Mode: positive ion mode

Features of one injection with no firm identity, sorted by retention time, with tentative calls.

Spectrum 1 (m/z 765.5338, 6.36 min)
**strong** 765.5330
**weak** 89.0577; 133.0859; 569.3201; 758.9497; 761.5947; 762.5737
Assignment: Tentative composition C38H78NaO13+. Another ion of the same compound would help confirm this.

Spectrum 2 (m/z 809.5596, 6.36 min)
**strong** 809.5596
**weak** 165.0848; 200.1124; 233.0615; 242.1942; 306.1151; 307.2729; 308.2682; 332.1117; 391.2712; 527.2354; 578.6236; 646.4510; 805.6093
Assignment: Tentative composition C40H82NaO14+. Another ion of the same compound would help confirm this.

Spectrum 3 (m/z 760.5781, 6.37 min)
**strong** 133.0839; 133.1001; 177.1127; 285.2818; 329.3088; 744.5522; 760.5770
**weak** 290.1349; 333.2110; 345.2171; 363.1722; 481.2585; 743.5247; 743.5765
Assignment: Fragment formulas: 177.1127 C8H17O4+, 133.1001 C10H13+. Tentative composition C38H82NO13+.

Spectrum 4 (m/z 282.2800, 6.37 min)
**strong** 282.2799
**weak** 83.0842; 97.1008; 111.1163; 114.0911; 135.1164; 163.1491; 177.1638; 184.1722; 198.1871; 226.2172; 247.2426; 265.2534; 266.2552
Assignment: Mass differences fit NH3 to 265.2534, H2O + NH3 to 247.2426, C4H8 to 226.2172. A weak lead: FA 18:1 amide, C18H35NO, [M+H]+. Estimated probability 0.57.

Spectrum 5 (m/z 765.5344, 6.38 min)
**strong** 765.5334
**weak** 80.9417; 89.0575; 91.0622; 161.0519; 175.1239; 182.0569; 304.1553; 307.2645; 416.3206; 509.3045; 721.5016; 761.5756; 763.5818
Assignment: Tentative composition C38H78NaO13+. Another ion of the same compound would help confirm this.

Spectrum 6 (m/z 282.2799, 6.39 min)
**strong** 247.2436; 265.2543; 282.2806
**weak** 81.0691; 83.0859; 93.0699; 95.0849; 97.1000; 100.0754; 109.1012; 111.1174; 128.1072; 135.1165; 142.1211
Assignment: Mass differences fit NH3 to 265.2543, H2O + NH3 to 247.2436. Ion formula C18H36NO+; adduct and structure open. This scan alone may not settle the call.

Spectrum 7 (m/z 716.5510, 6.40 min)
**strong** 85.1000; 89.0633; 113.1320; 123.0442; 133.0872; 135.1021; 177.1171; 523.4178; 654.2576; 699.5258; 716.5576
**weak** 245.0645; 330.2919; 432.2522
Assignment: Mass differences fit NH3 to 699.5258. Fragments with one fitting formula: 135.1021 C6H15O3+, 113.1320 C8H17+, 85.1000 C6H13+.

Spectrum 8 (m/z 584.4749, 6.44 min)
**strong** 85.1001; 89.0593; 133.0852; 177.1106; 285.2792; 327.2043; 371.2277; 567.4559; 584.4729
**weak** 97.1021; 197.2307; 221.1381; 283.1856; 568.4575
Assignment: Likely formula C30H62O9 ([M+NH4]+, ion C30H66NO9+). This scan alone may not settle the call. Estimated probability 0.76.
Possible structures for C30H62O9 [M+NH4]+ (probability): CCCCCCCCCCCCCCOCCOCCOCCOCCOCCOCCOCCOCCO: 35%; CCCCCCCCOCCOCCOCCOCCOCCOCCOCCOCCOCCCCCC: 5%; CCCCCCCOCCOCCOCCOCCOCCOCCOCCOCCOCCCCCCC: 5%; something else: 55%

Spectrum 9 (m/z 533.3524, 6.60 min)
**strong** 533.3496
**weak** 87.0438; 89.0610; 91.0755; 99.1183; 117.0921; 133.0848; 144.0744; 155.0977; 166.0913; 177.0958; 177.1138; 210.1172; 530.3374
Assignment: Fragments with one fitting formula: 91.0755 C4H11O2+, 87.0438 C4H7O2+.

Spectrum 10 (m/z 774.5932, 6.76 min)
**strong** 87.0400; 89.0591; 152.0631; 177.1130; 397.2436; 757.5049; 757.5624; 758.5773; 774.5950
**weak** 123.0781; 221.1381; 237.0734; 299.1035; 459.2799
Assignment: Mass differences fit NH3 to 757.5624. Peaks explained: 757.5624 C39H81O13+, 459.2799 C20H43O11+, 397.2436 C18H37O9+, 221.1381 C10H21O5+, 177.1130 C8H17O4+, 89.0591 C4H9O2+. Tentative composition C39H84NO13+.

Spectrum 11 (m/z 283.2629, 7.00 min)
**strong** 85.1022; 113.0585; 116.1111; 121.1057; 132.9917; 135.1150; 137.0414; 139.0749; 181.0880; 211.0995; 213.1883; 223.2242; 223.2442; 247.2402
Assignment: Mass differences fit 2 H2O to 247.2402. Peaks explained: 247.2402 C18H31+, 113.0585 C6H9O2+, 85.1022 C6H13+. Ion formula C18H35O2+; adduct and structure open. Some main peaks are unassigned, so the spectrum may be mixed.

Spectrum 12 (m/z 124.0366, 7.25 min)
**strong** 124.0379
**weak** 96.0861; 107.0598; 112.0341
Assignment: Tentative composition C4H7NNaO2+. This scan alone may not settle the call.

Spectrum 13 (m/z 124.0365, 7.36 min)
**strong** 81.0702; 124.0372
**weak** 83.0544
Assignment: Tentative composition C4H7NNaO2+. This scan alone may not settle the call.

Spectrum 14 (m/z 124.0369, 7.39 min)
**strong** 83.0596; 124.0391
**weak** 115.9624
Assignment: Tentative composition C4H7NNaO2+. This scan alone may not settle the call.

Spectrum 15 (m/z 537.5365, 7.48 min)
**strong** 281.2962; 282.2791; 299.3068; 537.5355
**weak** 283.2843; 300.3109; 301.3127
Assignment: Main product ions: 299.3068 C18H39N2O+, 282.2791 C18H36NO+, 281.2962 C18H37N2+. Tentatively N-[2-(hexadecanoylamino)ethyl]hexadecanamide, CCCCCCCCCCCCCCCC(=O)NCCNC(=O)CCCCCCCCCCCCCCC or a related isomer (C34H68N2O2, [M+H]+). Estimated probability 0.66.
Possible structures for C34H68N2O2 [M+H]+ (probability): N-[2-(hexadecanoylamino)ethyl]hexadecanamide, CCCCCCCCCCCCCCCC(=O)NCCNC(=O)CCCCCCCCCCCCCCC: 66%; something else: 34%
